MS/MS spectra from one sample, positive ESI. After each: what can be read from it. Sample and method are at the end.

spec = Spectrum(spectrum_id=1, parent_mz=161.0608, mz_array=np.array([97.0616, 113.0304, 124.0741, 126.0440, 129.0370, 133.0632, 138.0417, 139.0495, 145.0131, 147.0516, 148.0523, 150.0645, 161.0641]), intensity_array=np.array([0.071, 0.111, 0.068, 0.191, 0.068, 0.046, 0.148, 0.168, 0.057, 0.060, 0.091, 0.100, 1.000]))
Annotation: Unassigned. RT = 94 s

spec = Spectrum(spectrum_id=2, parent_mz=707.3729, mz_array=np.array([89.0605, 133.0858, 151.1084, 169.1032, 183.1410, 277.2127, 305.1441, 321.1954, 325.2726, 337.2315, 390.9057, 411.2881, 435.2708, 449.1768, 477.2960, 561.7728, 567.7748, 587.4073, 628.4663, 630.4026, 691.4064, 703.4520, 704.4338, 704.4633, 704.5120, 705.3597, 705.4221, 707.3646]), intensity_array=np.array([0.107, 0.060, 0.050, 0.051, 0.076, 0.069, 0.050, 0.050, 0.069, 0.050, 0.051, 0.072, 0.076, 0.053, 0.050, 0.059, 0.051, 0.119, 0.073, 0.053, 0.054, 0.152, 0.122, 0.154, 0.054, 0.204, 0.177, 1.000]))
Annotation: Low-mass fragments fit 133.0858 C6H13O3+. RT = 350 s

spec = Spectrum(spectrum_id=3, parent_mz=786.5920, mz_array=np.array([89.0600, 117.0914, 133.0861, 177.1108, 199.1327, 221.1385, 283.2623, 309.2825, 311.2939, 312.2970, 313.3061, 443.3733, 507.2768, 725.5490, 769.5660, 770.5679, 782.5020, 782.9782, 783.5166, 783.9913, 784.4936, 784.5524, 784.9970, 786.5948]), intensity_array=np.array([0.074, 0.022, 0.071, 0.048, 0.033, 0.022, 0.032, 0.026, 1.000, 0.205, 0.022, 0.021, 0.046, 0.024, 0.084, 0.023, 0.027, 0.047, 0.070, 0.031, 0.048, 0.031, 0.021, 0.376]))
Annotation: Ion formula probably C40H84NO13+. This ion alone may not settle the call. RT = 471 s

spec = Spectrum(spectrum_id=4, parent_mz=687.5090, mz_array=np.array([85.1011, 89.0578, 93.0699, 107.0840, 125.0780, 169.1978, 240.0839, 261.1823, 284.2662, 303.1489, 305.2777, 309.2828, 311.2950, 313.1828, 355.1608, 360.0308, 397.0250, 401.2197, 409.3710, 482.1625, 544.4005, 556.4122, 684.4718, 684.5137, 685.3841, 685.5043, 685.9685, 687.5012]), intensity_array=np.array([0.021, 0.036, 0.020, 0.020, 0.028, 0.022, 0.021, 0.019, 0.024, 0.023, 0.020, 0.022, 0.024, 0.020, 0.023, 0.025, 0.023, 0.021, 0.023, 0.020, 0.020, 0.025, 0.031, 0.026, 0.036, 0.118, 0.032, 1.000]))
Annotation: Low-mass fragments fit 93.0699 C7H9+, 85.1011 C6H13+. RT = 508 s
